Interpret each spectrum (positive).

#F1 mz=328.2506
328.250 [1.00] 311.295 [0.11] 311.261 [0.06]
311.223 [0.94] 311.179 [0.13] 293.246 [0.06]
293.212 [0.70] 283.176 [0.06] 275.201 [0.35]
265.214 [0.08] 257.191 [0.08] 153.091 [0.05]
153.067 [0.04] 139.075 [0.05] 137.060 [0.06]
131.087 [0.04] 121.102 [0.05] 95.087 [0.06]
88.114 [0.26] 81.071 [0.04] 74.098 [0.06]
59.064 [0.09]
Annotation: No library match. Formula: undetermined. Neutral losses: NH3 to 311.223, H2O + NH3 to 293.212. Fragments with one fitting formula: 121.102 C9H13+. Observed at 6.5 min.

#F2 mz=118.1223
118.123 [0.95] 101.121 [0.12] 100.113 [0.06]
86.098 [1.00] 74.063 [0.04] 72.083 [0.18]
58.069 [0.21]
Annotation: Tentative composition C6H16NO+. The call may need more than this one scan. Observed at 6.5 min.

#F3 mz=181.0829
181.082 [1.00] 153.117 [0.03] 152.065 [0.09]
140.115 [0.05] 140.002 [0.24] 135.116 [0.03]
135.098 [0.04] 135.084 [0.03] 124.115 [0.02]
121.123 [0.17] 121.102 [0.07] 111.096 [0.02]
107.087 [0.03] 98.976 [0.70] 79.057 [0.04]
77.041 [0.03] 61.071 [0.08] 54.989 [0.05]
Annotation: Tentative composition C8H14NaO3+. The call may need more than this one scan. Observed at 6.6 min.

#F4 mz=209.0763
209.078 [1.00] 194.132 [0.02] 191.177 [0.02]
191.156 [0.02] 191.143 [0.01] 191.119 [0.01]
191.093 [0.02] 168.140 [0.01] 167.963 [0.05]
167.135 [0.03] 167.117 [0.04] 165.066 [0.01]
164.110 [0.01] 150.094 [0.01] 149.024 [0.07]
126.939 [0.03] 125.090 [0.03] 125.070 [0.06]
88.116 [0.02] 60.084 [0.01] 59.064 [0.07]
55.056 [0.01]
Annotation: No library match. Formula: undetermined. Observed at 6.6 min.

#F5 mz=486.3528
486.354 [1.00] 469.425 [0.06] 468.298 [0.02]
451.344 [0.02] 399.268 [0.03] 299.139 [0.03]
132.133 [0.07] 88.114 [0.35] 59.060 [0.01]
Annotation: Tentative composition C28H49NNaO4+. Another ion of the same compound would help confirm this. Observed at 6.6 min.

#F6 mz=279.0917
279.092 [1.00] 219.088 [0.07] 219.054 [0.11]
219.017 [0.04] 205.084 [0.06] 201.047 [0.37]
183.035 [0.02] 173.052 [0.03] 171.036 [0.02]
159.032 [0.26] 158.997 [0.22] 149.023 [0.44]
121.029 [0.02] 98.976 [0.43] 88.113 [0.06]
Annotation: Likely metal adduct ion. (p = 0.56). Observed at 6.7 min.

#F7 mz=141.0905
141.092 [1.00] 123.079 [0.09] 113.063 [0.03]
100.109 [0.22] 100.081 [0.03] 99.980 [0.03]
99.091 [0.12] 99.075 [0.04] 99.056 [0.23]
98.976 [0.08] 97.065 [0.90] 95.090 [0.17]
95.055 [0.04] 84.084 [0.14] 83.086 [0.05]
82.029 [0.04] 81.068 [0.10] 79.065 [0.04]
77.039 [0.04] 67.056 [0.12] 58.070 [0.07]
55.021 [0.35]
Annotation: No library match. Formula: undetermined. Neutral losses: H2O to 123.079, C2H4O2 to 81.068. Fragments with one fitting formula: 99.091 C5H11N2+, 99.056 C4H7N2O+, 83.086 C6H11+. Observed at 6.7 min.

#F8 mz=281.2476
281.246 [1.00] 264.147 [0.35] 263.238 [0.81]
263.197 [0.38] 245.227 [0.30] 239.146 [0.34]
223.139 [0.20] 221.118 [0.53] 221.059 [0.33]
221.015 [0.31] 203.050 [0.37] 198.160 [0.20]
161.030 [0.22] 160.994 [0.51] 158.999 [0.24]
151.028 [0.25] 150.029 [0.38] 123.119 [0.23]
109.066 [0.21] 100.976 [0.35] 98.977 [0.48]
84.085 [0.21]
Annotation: The ion is C18H33O2+. Observed at 6.7 min.

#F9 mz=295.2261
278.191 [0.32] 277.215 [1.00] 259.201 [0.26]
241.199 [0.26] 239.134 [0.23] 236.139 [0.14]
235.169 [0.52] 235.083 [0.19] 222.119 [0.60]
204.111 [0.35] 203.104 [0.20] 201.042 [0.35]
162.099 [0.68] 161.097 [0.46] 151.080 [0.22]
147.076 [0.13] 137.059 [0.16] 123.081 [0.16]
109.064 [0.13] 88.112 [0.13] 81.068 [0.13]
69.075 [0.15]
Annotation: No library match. Formula: undetermined. Neutral losses: H2O to 277.215. Fragments with one fitting formula: 123.081 C8H11O+, 88.112 C5H14N+. Observed at 6.8 min.

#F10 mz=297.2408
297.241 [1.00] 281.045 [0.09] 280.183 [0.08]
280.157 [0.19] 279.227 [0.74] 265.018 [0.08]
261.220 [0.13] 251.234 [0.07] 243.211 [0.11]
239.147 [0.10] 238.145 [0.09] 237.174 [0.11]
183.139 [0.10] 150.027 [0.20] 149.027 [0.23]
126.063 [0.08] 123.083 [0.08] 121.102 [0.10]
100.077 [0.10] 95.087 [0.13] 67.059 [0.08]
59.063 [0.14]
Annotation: Tentative composition C18H33O3+. This scan alone may not settle the call. Observed at 6.8 min.

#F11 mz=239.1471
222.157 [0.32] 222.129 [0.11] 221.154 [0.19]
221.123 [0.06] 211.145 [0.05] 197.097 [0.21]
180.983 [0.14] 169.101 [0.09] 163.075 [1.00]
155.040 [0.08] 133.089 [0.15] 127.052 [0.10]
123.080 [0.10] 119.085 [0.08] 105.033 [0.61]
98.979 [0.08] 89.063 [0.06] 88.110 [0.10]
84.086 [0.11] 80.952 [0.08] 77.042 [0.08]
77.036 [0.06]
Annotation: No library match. Formula: undetermined. Fragments with one fitting formula: 119.085 C9H11+. Observed at 6.8 min.

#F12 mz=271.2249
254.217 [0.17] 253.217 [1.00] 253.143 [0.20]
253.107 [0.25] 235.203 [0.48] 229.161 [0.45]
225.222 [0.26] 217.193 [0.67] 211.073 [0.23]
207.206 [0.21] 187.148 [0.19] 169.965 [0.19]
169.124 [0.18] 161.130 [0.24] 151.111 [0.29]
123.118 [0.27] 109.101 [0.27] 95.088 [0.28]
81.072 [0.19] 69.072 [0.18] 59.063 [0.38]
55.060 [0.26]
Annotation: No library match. Formula: undetermined. Neutral losses: 2 H2O to 235.203, 3 H2O to 217.193. Fragments with one fitting formula: 109.101 C8H13+. Observed at 6.8 min.

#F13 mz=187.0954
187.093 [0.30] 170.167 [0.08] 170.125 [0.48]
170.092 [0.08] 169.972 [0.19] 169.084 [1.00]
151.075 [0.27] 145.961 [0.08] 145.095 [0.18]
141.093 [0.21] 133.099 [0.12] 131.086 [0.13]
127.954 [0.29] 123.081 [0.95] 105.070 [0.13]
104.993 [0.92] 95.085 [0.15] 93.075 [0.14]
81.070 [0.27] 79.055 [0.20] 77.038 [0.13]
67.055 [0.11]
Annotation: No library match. Formula: undetermined. Neutral losses: H2O to 169.084, 2 H2O to 151.075. Fragments with one fitting formula: 170.092 C7H12N3O2+, 95.085 C7H11+, 81.070 C6H9+, 79.055 C6H7+, 67.055 C5H7+. Observed at 6.9 min.

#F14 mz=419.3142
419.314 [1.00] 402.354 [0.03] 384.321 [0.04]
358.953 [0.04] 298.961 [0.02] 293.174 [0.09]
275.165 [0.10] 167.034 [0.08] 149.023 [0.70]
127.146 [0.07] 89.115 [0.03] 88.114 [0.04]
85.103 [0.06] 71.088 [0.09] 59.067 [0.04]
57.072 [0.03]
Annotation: Tentative composition C26H43O4+. Another ion of the same compound would help confirm this. (p = 0.54). Observed at 6.9 min.
Annotated peaks: m/z 419.314 C26H43O4+ (precursor); m/z 293.174 C17H25O4+; m/z 275.165 C17H23O3+; m/z 167.034 C8H7O4+; m/z 149.023 C8H5O3+

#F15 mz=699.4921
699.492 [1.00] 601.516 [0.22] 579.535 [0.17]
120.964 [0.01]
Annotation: Ion C37H73NaO8P+, likely [M+Na]+ of C37H73O8P; structure open. (p = 0.80). Observed at 6.9 min.
Annotated peaks: m/z 699.492 C37H73NaO8P+ (precursor); m/z 601.516 C37H70NaO4+ (loss of H3PO4)

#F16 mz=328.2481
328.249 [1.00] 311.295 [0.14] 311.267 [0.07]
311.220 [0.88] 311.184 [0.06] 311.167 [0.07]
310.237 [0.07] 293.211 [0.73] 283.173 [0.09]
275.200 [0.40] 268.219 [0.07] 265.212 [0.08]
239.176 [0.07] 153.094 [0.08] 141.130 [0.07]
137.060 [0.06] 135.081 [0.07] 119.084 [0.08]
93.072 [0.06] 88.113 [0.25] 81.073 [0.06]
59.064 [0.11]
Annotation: Tentative composition C18H34NO4+. (p = 0.79). Observed at 6.9 min.
Annotated peaks: m/z 328.249 C18H34NO4+ (precursor); m/z 311.220 C18H31O4+ (loss of NH3); m/z 310.237 C18H32NO3+ (loss of H2O); m/z 293.211 C18H29O3+ (loss of H2O + NH3); m/z 275.200 C18H27O2+ (loss of 2 H2O + NH3); m/z 137.060 C8H9O2+; m/z 135.081 C9H11O+

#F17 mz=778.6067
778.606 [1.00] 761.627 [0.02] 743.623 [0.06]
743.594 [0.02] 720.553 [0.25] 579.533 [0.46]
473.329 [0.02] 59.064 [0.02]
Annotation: Tentative composition C44H86NNaO6P+. Another ion of the same compound would help confirm this. Observed at 7.3 min.

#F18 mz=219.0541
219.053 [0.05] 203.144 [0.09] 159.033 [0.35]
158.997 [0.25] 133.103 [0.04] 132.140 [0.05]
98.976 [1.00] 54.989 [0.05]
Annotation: Likely metal adduct ion. (p = 0.60). Observed at 7.4 min.

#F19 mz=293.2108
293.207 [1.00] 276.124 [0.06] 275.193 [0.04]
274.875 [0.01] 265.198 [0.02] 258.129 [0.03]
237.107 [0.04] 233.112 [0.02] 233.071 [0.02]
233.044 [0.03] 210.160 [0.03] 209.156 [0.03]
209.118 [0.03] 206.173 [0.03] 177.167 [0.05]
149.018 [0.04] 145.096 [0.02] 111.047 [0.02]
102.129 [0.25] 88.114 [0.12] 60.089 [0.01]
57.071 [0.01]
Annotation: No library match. Formula: undetermined. Fragments with one fitting formula: 57.071 C4H9+. Observed at 7.5 min.

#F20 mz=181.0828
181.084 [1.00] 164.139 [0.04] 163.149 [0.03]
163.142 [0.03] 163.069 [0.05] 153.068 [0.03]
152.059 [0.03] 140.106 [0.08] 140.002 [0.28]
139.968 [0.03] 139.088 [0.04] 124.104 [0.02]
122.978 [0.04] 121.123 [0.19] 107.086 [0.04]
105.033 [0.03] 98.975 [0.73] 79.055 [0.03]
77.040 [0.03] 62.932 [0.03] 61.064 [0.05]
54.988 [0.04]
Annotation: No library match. Formula: undetermined. Fragments with one fitting formula: 61.064 C3H9O+. Observed at 7.5 min.

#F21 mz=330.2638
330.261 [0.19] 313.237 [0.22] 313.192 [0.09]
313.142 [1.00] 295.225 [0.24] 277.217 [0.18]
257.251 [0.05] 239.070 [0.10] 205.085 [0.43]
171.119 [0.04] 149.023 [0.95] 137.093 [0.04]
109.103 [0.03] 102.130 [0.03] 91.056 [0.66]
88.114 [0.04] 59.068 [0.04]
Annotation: Tentative composition C18H36NO4+. The call may need more than this one scan. Much of the strong signal is not assigned to this ion. Observed at 7.6 min.

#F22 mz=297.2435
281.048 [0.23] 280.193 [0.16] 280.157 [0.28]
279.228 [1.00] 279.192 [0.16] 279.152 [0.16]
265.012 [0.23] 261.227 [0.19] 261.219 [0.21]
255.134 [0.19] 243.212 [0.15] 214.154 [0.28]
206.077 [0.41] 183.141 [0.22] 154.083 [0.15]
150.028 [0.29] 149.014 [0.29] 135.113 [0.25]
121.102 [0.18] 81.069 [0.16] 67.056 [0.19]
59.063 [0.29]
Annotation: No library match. Formula: undetermined. Neutral losses: 3 H2O to 243.212. Fragments with one fitting formula: 81.069 C6H9+. Observed at 7.7 min.

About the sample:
Sample metadata: material: standard lipid mix; run type: standard
Title: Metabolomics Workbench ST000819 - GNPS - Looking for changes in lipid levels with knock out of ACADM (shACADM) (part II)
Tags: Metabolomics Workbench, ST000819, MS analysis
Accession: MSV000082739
